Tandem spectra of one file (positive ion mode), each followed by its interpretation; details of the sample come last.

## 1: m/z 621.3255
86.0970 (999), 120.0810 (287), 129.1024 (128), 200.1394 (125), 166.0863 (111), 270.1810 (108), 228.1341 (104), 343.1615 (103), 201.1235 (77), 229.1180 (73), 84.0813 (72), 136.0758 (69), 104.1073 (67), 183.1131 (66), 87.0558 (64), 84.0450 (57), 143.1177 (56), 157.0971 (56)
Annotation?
Low-mass fragments fit 157.0971 C7H13N2O2+, 143.1177 C7H15N2O+, 136.0758 C8H10NO+, 129.1024 C6H13N2O+, 120.0810 C8H10N+, 104.1073 C5H14NO+, 87.0558 C3H7N2O+, 86.0970 C5H12N+, 84.0813 C5H10N+, 84.0450 C4H6NO+. Commonly read as 120.0810 (phenylalanine immonium), 86.0970 (leucine or isoleucine immonium), though other structures fit. Elutes at 5.0 min.

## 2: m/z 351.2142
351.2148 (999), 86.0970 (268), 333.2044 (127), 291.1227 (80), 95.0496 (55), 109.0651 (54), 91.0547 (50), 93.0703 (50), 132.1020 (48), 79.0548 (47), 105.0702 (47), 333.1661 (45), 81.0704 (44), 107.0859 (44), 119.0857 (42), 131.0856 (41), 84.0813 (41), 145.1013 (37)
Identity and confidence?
Losses from the precursor: H2O to 333.2044. Low-mass fragments fit 132.1020 C6H14NO2+, 119.0857 C9H11+, 109.0651 C7H9O+, 107.0859 C8H11+, 105.0702 C8H9+, 95.0496 C6H7O+, 93.0703 C7H9+, 91.0547 C7H7+, 86.0970 C5H12N+, 84.0813 C5H10N+, 81.0704 C6H9+, 79.0548 C6H7+. Commonly read as 91.0547 (benzyl or tropylium), 86.0970 (leucine or isoleucine immonium), 84.0813 (lysine or pipecolate immonium), though other structures fit. Elutes at 5.0 min.

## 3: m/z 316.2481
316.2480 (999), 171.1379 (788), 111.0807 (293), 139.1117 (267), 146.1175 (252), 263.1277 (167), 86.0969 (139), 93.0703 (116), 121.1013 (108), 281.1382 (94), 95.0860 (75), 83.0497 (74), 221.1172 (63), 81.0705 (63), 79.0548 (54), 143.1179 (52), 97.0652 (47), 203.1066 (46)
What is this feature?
Tentative composition C17H34NO4+. Elutes at 5.1 min.
Peak formulas, by exact mass: 79.0548 C6H7+; 81.0705 C6H9+; 83.0497 C5H7O+; 86.0969 C5H12N+; 93.0703 C7H9+; 95.0860 C7H11+; 97.0652 C6H9O+; 111.0807 C7H11O+; 139.1117 C9H15O+; 146.1175 C7H16NO2+; 171.1379 C10H19O2+; 316.2480 C17H34NO4+ precursor

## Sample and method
Source given for the study: environmental samples
Mass spectrometer: Q Exactive
Extract: PPL solid-phase extraction
Material: seawater dissolved organic matter
Setting: sea foam
Title: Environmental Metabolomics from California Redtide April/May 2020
